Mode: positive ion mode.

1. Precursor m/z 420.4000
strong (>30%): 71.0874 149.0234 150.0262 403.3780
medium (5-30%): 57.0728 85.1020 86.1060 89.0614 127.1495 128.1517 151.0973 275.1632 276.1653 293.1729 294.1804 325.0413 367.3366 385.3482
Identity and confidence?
C24H54NO4+; most likely C24H50O4 as [M+NH4]+. No structure assigned. Retention time: 4.8 min.

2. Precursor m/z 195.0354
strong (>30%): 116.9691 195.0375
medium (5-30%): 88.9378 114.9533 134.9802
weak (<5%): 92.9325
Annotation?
Reads as inorganic or metal-containing ion. Retention time: 4.9 min.

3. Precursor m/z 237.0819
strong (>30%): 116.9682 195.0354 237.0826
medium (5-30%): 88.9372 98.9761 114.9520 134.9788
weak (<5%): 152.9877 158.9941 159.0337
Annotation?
Reads as calcium adduct ion (CaC8H21O3S+). Retention time: 4.9 min.

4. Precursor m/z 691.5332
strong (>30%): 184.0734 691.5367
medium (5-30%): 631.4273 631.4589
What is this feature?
Probably SM 32:1;O3, C37H75N2O7P, as [M+H]+. Retention time: 4.9 min.
Annotated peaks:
  184.0734 C5H15NO4P+
  691.5367 C37H76N2O7P+ precursor

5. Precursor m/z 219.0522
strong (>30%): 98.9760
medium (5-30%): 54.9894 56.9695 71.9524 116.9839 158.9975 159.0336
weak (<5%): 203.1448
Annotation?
Reads as metal adduct ion. Retention time: 4.9 min.

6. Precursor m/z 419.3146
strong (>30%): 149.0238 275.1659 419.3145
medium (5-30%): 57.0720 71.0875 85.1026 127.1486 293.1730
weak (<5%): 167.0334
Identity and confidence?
[M+H]+ of C26H42O4; probably Diisononyl phthalate, CC(C)CCCCCCOC(=O)c1ccccc1C(=O)OCCCCCCC(C)C or a near isomer. Likely class: Benzene and substituted derivatives. Retention time: 4.9 min.
Structure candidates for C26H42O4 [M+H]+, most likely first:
  Diisononyl phthalate, CC(C)CCCCCCOC(=O)c1ccccc1C(=O)OCCCCCCC(C)C 76%
  Bis(3,5,5-trimethylhexyl) phthalate, CC(CCOC(=O)c1ccccc1C(=O)OCCC(C)CC(C)(C)C)CC(C)(C)C 8%
  not listed 16%
Annotated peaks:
  127.1486 C9H19+
  149.0238 C8H5O3+
  167.0334 C8H7O4+
  275.1659 C17H23O3+ (loss of C9H20O)
  419.3145 C26H43O4+ precursor

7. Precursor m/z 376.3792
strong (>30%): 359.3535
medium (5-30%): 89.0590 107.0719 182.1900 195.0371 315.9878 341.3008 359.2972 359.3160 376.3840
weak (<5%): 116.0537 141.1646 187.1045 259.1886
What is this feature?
Ion formula probably C22H50NO3+. A better scan would help confirm this. Retention time: 4.9 min.
Annotated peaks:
  141.1646 C10H21+
  182.1900 C12H24N+ (loss of C10H26O3)
  359.3535 C22H47O3+ (loss of NH3)

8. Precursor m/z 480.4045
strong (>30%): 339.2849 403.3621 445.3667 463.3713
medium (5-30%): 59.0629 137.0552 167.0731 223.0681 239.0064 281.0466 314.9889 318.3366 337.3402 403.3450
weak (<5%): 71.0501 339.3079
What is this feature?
Ion formula probably C29H54NO4+. A better scan would help confirm this. Retention time: 5.0 min.

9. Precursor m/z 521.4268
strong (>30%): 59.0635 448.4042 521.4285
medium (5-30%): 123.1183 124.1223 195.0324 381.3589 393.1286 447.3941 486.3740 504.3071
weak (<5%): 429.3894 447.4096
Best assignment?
Ion formula probably C31H57N2O4+. Another ion of the same compound would help confirm this. Retention time: 5.0 min.

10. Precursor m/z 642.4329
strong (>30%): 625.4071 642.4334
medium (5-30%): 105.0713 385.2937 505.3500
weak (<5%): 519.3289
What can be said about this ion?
Ion formula probably C38H60NO7+. Retention time: 5.0 min.
Structure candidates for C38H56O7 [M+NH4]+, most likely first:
  CCCCCCCCCCCCCCCC(=O)OCC(O)C1OC(c2ccc(C)cc2)OC2COC(c3ccc(C)cc3)OC21 (in silico) 10%
  not listed 90%
Annotated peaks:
  105.0713 C8H9+
  385.2937 C22H41O5+
  505.3500 C30H49O6+ (loss of C8H11NO)
  625.4071 C38H57O7+ (loss of NH3)
  642.4334 C38H60NO7+ precursor

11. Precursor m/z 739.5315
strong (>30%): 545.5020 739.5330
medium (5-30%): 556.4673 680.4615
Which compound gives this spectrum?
Tentatively the lipid SM 34:2;O3 (C39H77N2O7P, [M+Na]+). Retention time: 5.1 min.
Annotated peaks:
  680.4615 C36H68NNaO7P+ (loss of C3H9N)
  739.5330 C39H77N2NaO7P+ precursor

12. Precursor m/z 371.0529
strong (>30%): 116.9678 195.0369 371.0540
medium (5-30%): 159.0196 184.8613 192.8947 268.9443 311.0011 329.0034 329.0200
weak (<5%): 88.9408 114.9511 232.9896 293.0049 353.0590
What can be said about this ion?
Reads as metal adduct ion. Retention time: 5.1 min.

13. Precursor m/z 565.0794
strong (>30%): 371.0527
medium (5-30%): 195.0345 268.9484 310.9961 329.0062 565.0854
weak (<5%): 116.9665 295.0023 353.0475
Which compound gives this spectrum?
Formula candidates: C16H27N2O16P2+ (score 0.14, explains 94%). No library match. Retention time: 5.1 min.

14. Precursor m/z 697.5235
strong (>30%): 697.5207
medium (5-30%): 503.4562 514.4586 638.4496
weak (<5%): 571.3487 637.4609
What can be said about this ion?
Formula candidates: C37H75N2NaO6P+ (score 0.15, explains 81%). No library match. Retention time: 5.1 min.

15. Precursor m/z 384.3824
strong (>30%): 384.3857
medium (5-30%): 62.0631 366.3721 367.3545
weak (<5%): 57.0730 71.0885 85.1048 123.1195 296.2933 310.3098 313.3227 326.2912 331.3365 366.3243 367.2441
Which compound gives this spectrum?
Ion formula probably C24H50NO2+. This spectrum alone may not be enough to confirm it. Retention time: 5.2 min.

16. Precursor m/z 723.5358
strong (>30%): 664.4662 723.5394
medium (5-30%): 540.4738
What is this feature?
Tentatively the lipid SM 34:2;O2 (C39H77N2O6P, [M+Na]+). Retention time: 5.3 min.
Annotated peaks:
  664.4662 C36H68NNaO6P+ (loss of C3H9N)
  723.5394 C39H77N2NaO6P+ precursor

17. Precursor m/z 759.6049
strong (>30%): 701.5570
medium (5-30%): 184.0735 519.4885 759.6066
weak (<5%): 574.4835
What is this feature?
Formula candidates: C42H83N2O9+ (score 0.13, explains 88%). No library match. Retention time: 5.3 min.

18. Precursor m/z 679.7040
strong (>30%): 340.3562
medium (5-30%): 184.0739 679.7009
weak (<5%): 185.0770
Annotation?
Ion formula probably C44H91N2O2+. Retention time: 5.4 min.
Annotated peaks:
  340.3562 C22H46NO+

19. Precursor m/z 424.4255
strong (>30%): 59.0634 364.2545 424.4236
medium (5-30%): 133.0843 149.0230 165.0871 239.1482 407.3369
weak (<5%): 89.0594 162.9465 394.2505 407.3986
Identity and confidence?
Ion formula probably C26H54N3O+. Another ion of the same compound would help confirm this. Some main peaks are unassigned, so the spectrum may be mixed. Retention time: 5.5 min.

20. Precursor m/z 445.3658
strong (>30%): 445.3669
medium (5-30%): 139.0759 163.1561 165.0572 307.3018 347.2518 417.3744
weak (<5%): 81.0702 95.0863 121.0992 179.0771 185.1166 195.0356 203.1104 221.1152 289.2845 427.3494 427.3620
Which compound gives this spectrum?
Ion formula probably C29H49O3+. Retention time: 5.6 min.

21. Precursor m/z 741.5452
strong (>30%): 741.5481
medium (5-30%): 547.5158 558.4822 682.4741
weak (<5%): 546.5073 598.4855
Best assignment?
Ion formula probably C39H79N2NaO7P+. Retention time: 5.6 min.

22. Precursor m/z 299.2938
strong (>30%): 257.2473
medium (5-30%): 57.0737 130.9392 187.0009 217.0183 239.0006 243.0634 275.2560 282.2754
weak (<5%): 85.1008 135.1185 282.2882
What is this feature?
Tentatively Isopropyl palmitate, CCCCCCCCCCCCCCCC(=O)OC(C)C or a related isomer (C19H38O2, [M+H]+). Retention time: 5.6 min.

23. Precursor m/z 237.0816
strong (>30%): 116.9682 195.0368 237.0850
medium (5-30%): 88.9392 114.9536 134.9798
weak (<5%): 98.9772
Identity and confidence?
Reads as calcium adduct ion (CaC8H21O3S+). Retention time: 5.7 min.

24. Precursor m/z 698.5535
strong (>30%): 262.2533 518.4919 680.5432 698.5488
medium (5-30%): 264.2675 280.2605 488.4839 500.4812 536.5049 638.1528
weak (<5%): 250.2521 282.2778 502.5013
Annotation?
Neutral losses: C6H10O5 to 536.5049, C6H12O6 to 518.4919. Formula candidates: C40H76NO8+ (score 0.89, explains 82%). Top candidate: [M+H]+ of C40H75NO8. Under C40H76NO8+: peaks explained: 680.5432 C40H74NO7+, 536.5049 C34H66NO3+, 518.4919 C34H64NO2+, 488.4839 C33H62NO+, 282.2778 C18H36NO+, 264.2675 C18H34N+, 262.2533 C18H32N+. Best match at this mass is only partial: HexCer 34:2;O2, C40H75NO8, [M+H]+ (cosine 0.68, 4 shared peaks). Retention time: 5.7 min.

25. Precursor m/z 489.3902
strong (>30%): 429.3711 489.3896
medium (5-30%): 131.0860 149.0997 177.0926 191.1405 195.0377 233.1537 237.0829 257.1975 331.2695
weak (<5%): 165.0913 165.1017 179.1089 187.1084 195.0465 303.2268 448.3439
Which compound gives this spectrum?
Neutral losses: C2H4O2 to 429.3711. Fragments with one fitting formula: 131.0860 C10H11+. No confident formula. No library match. Retention time: 5.8 min.

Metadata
Organism: Mus musculus
This injection: genotype: db/m control; method: positive ion mode; health: control; material: Sciatic Nerve
Title: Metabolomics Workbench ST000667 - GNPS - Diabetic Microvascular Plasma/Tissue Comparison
